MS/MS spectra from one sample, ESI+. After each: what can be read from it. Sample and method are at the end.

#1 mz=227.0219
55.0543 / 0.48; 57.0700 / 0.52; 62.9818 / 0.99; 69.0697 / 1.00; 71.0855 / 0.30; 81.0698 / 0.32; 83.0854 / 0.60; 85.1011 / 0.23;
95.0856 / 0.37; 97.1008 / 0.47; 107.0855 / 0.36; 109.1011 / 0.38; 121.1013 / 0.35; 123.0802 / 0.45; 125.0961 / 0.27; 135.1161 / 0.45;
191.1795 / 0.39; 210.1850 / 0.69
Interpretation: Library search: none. No confident formula. By mass alone: 71.0855 C5H11+, 69.0697 C5H9+, 57.0700 C4H9+, 55.0543 C4H7+. The spectrum may be mixed. Observed at 515 s.

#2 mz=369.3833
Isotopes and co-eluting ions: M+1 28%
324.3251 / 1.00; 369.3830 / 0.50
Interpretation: [M+H]+ of C23H48N2O; probably Stearamidopropyl dimethylamine, CCCCCCCCCCCCCCCCCC(=O)NCCCN(C)C or a near isomer. Likely class: Fatty Acyls. Estimated probability 0.74. Observed at 534 s.
Peak formulas, by exact mass: 324.3251: C21H42NO+ loss of C2H7N; 369.3830: precursor
Possible structures for C23H48N2O [M+H]+ (probability): Stearamidopropyl dimethylamine, CCCCCCCCCCCCCCCCCC(=O)NCCCN(C)C: 0.74; something else: 0.26

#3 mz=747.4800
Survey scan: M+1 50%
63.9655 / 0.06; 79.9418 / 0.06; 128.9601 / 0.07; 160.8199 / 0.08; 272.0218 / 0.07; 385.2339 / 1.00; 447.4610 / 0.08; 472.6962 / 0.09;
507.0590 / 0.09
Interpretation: Tentative composition C44H68NaO8+. Estimated probability 0.55. Observed at 521 s.
Peak formulas, by exact mass: 385.2339: C22H34NaO4+

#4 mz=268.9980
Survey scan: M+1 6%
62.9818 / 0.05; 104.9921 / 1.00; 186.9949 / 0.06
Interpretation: Reads as salt cluster ion (C6H9O6Na4+). Estimated probability 0.97. Observed at 535 s.

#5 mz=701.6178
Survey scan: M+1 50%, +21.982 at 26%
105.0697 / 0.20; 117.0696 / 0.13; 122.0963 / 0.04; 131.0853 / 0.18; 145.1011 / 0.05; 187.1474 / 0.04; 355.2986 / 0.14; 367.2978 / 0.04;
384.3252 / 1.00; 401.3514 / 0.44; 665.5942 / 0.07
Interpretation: Tentative composition C44H81N2O4+. Likely class: Fatty Acyls. Estimated probability 0.67. Observed at 540 s.
Peak formulas, by exact mass: 105.0697: C8H9+; 117.0696: C9H9+; 131.0853: C10H11+; 145.1011: C11H13+; 355.2986: C25H39O+; 384.3252: C26H42NO+; 401.3514: C26H45N2O+; 665.5942: C44H77N2O2+ loss of 2 H2O
Possible structures for C44H80N2O4 [M+H]+ (probability): CCCCCCC(O)CCCCCCCCCCC(=O)NCc1cccc(CNC(=O)CCCCCCCCCCC(O)CCCCCC)c1: 0.33; something else: 0.67

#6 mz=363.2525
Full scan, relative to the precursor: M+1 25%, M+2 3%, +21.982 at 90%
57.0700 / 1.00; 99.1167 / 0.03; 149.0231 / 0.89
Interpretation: Tentatively Diheptyl phthalate, CCCCCCCOC(=O)c1ccccc1C(=O)OCCCCCCC or a related isomer (C22H34O4, [M+H]+). Estimated probability 0.65. Observed at 524 s.
Peak formulas, by exact mass: 57.0700: C4H9+; 149.0231: C8H5O3+
Possible structures for C22H34O4 [M+H]+ (probability): Diisoheptyl phthalate, CC(C)CCCCOC(=O)c1ccccc1C(=O)OCCCCC(C)C: 0.30; Diheptyl phthalate, CCCCCCCOC(=O)c1ccccc1C(=O)OCCCCCCC: 0.13; bis(4,4-dimethylpentyl) benzene-1,2-dicarboxylate, CC(C)(C)CCCOC(=O)c1ccccc1C(=O)OCCCC(C)(C)C: 0.08; bis(2-ethylpentyl) benzene-1,2-dicarboxylate, CCCC(CC)COC(=O)c1ccccc1C(=O)OCC(CC)CCC: 0.05; bis(4-methylhexyl) benzene-1,2-dicarboxylate, CCC(C)CCCOC(=O)c1ccccc1C(=O)OCCCC(C)CC: 0.05; something else: 0.39

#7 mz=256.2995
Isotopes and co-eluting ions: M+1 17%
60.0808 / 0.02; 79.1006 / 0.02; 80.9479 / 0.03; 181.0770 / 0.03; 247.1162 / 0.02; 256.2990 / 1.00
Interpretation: Tentative composition C17H38N+. Observed at 521 s.

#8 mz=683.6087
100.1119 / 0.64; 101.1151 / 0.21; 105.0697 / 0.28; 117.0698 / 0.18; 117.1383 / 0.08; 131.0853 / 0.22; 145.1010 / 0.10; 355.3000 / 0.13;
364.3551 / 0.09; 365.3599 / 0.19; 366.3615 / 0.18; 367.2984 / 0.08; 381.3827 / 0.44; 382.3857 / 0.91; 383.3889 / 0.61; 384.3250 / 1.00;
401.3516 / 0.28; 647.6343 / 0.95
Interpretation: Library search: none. No confident formula. By mass alone: 145.1010 C11H13+, 131.0853 C10H11+, 117.1383 C6H17N2+, 117.0698 C9H9+, 105.0697 C8H9+, 100.1119 C6H14N+. The spectrum may be mixed. Observed at 537 s.

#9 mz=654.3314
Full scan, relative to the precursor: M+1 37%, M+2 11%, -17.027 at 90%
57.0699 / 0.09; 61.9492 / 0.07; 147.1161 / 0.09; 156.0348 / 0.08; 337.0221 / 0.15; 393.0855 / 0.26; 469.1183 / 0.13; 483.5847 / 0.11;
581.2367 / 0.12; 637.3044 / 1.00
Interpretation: Tentatively CC(C)(C)c1ccc(OP2(=O)OCC3(CO2)COP(=O)(Oc2ccc(C(C)(C)C)cc2C(C)(C)C)OC3)c(C(C)(C)C)c1 (C33H50O8P2, [M+NH4]+). Estimated probability 0.59. Observed at 518 s.
Peak formulas, by exact mass: 57.0699: C4H9+; 147.1161: C11H15+; 337.0221: C11H15O8P2+; 393.0855: C15H23O8P2+; 469.1183: C21H27O8P2+ loss of C12H27N; 637.3044: C33H51O8P2+ loss of NH3
Possible structures for C33H50O8P2 [M+NH4]+ (probability): CC(C)(C)c1ccc(OP2(=O)OCC3(CO2)COP(=O)(Oc2ccc(C(C)(C)C)cc2C(C)(C)C)OC3)c(C(C)(C)C)c1: 0.59; something else: 0.41

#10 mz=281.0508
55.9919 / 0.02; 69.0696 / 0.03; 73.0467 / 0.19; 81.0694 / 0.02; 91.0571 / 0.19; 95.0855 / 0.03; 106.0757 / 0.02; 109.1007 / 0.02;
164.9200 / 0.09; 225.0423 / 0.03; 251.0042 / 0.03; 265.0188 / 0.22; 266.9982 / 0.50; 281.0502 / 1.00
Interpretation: Reads as siloxane background ion. Estimated probability 0.95. Observed at 517 s.

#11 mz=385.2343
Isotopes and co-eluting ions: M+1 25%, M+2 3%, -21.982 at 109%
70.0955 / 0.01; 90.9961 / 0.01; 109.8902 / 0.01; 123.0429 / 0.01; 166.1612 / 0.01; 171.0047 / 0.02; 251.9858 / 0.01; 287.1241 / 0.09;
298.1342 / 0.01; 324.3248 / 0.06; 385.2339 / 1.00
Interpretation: Tentatively Diheptyl phthalate, CCCCCCCOC(=O)c1ccccc1C(=O)OCCCCCCC or a related isomer (C22H34O4, [M+Na]+). Observed at 525 s.

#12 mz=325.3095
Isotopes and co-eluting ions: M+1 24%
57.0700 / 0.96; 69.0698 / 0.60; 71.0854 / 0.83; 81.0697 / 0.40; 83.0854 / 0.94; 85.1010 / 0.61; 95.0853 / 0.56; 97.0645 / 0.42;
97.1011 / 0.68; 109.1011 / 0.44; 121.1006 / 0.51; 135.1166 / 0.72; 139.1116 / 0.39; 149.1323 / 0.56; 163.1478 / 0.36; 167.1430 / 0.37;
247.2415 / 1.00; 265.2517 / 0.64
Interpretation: Tentatively methyl 7-hydroxyicosanoate, CCCCCCCCCCCCCC(O)CCCCCC(=O)OC or a related isomer (C21H42O3, [M+H-H2O]+). Estimated probability 0.51. Observed at 519 s.
Peak formulas, by exact mass: 57.0700: C4H9+; 69.0698: C5H9+; 71.0854: C5H11+; 81.0697: C6H9+; 83.0854: C6H11+; 85.1010: C6H13+; 95.0853: C7H11+; 97.0645: C6H9O+; 97.1011: C7H13+; 109.1011: C8H13+; 121.1006: C9H13+; 135.1166: C10H15+ loss of C11H26O2; 139.1116: C9H15O+ loss of C12H26O; 149.1323: C11H17+ loss of C10H24O2; 163.1478: C12H19+ loss of C9H22O2; 167.1430: C11H19O+ loss of C10H22O; 247.2415: C18H31+ loss of C3H10O2; 265.2517: C18H33O+ loss of C3H8O

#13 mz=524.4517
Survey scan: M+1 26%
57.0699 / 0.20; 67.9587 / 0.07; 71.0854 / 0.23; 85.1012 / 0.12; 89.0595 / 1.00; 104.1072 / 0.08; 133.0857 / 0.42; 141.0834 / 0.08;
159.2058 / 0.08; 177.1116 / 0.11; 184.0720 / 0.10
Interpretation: Tentatively CCCCCCCCCCCCCCCCOCCOCCOCCOCCOCCOCCO or a related isomer (C28H58O7, [M+NH4]+). Estimated probability 0.64. Observed at 523 s.
Peak formulas, by exact mass: 57.0699: C4H9+; 71.0854: C5H11+; 85.1012: C6H13+
Possible structures for C28H58O7 [M+NH4]+ (probability): CCCCCCCCCCCCCCCCOCCOCCOCCOCCOCCOCCO: 0.64; something else: 0.36

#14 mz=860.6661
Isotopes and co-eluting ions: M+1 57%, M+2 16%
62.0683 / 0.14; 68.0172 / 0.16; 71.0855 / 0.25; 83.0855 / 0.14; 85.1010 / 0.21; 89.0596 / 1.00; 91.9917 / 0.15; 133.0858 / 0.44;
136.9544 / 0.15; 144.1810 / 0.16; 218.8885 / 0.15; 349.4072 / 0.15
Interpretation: Tentatively CCCCCCCCCCCCCCCCCCOCCOCCOCCOCCOCCOCCOCCOCCOCCOCCOCCOCCOCCO or a related isomer (C44H90O14, [M+NH4]+). Estimated probability 0.59. Observed at 540 s.
Peak formulas, by exact mass: 71.0855: C5H11+; 83.0855: C6H11+; 85.1010: C6H13+; 89.0596: C4H9O2+; 133.0858: C6H13O3+
Possible structures for C44H90O14 [M+NH4]+ (probability): CCCCCCCCCCCCCCCCCCOCCOCCOCCOCCOCCOCCOCCOCCOCCOCCOCCOCCOCCO: 0.59; something else: 0.41

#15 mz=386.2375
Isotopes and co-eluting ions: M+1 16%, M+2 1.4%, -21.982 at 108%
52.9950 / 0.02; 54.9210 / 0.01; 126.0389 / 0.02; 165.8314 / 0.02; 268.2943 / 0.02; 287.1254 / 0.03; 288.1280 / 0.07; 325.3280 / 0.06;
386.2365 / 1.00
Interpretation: Tentative composition C22H34NaO4+. What was isolated is the M+1 isotope of that ion. Observed at 519 s.

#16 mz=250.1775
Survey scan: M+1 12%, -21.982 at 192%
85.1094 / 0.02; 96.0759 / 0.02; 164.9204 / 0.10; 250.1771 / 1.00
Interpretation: The ion is C13H25NNaO2+. This ion alone may not settle the call. Observed at 532 s.

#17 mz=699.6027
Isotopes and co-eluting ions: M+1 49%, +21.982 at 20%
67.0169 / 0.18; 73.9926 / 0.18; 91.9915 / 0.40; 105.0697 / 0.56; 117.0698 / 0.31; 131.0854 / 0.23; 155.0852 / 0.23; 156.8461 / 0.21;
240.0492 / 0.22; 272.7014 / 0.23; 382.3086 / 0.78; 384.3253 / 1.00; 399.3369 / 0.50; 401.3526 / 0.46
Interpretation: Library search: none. Formula candidates: C44H79N2O4+ 0.74. If C44H79N2O4+: assigned ions: 401.3526 C26H45N2O+, 399.3369 C26H43N2O+, 384.3253 C26H42NO+, 382.3086 C26H40NO+, 155.0852 C12H11+, 131.0854 C10H11+, 117.0698 C9H9+, 105.0697 C8H9+, 67.0169 C4H3O+. Observed at 520 s.

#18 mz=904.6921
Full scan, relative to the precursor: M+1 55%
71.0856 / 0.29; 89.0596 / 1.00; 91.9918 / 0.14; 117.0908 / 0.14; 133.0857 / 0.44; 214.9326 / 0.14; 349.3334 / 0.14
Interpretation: C46H98NO15+; most likely C46H94O15 as [M+NH4]+. No structure assigned. Likely class: Organooxygen compounds. Estimated probability 0.89. Observed at 536 s.
Peak formulas, by exact mass: 71.0856: C5H11+; 89.0596: C4H9O2+; 117.0908: C6H13O2+; 133.0857: C6H13O3+
Possible structures for C46H94O15 [M+NH4]+ (probability): CCCCCCCCCCCCCCCCCCOCCOCCOCCOCCOCCOCCOCCOCCOCCOCCOCCOCCOCCOCCO: 0.49; something else: 0.51

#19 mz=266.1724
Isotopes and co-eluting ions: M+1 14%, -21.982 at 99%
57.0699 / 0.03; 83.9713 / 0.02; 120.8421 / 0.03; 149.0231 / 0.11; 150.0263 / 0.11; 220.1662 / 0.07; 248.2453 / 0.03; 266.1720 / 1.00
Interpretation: The ion is C13H25NNaO3+. This ion alone may not settle the call. Observed at 533 s.

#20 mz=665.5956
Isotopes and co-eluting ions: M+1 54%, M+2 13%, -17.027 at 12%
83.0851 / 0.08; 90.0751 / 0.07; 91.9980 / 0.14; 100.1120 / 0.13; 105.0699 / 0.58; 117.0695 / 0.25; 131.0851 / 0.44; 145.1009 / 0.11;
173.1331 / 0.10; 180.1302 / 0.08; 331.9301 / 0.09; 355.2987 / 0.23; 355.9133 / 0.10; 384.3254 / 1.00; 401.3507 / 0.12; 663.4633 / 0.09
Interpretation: Tentative composition C44H77N2O2+. Estimated probability 0.53. Observed at 537 s.
Peak formulas, by exact mass: 83.0851: C6H11+; 100.1120: C6H14N+; 105.0699: C8H9+; 117.0695: C9H9+; 131.0851: C10H11+; 145.1009: C11H13+; 173.1331: C13H17+; 355.2987: C25H39O+; 384.3254: C26H42NO+; 401.3507: C26H45N2O+
Possible structures for C44H76N2O2 [M+H]+ (probability): CCCCCCCCC=CCCCCCCCC(=O)NCc1cccc(CNC(=O)CCCCCCCC=CCCCCCCCC)c1: 0.16; CCCCCCCCC=CCCCCCCCC(=O)NCc1ccc(CNC(=O)CCCCCCCC=CCCCCCCCC)cc1: 0.05; something else: 0.79

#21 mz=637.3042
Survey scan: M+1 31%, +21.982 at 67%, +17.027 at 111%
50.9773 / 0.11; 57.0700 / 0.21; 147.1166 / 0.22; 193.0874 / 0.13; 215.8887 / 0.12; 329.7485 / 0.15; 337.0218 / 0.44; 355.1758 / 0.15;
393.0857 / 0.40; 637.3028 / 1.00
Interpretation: Tentatively CC(C)(C)c1ccc(OP2(=O)OCC3(CO2)COP(=O)(Oc2ccc(C(C)(C)C)cc2C(C)(C)C)OC3)c(C(C)(C)C)c1 (C33H50O8P2, [M+H]+). This scan alone may not settle the call. Estimated probability 0.60. Observed at 518 s.
Peak formulas, by exact mass: 57.0700: C4H9+; 147.1166: C11H15+; 337.0218: C11H15O8P2+; 393.0857: C15H23O8P2+; 637.3028: precursor
Possible structures for C33H50O8P2 [M+H]+ (probability): CC(C)(C)c1ccc(OP2(=O)OCC3(CO2)COP(=O)(Oc2ccc(C(C)(C)C)cc2C(C)(C)C)OC3)c(C(C)(C)C)c1: 0.60; something else: 0.40

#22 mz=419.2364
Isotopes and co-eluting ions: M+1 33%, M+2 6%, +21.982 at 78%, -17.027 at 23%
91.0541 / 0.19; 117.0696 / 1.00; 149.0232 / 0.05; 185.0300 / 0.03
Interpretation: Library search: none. No confident formula. By mass alone: 117.0696 C9H9+, 91.0541 C7H7+. Observed at 516 s.

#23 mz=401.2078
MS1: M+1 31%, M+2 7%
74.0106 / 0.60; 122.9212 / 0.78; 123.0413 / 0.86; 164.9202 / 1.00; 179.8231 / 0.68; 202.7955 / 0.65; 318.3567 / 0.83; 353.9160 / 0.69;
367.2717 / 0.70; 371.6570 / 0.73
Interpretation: Tentative composition C22H34KO4+. This ion alone may not settle the call. Some main peaks are unassigned, so the spectrum may be mixed. Observed at 517 s.

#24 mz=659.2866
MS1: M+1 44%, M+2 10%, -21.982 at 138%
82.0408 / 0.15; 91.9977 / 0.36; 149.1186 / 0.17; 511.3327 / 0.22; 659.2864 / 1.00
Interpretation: Tentative composition C33H50NaO8P2+. This ion alone may not settle the call. Observed at 520 s.

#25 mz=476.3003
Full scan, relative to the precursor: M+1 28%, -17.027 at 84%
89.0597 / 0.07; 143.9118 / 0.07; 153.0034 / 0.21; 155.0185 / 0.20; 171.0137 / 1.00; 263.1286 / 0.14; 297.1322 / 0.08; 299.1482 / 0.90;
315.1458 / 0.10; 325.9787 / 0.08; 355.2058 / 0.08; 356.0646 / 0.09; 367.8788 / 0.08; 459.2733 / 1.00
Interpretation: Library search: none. No confident formula. Neutral losses: NH3 to 459.2733. By mass alone: 89.0597 C4H9O2+. Observed at 540 s.

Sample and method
Organism: Homo sapiens
Mass spectrometer: Thermo Q Exactive Orbitrap
Material: lung cancer cells
Genotype: wild type
Strain: A549
Time: 24 hours
Method: reversed phase C18, positive mode
This injection: sample source: A549 cell line
Dataset: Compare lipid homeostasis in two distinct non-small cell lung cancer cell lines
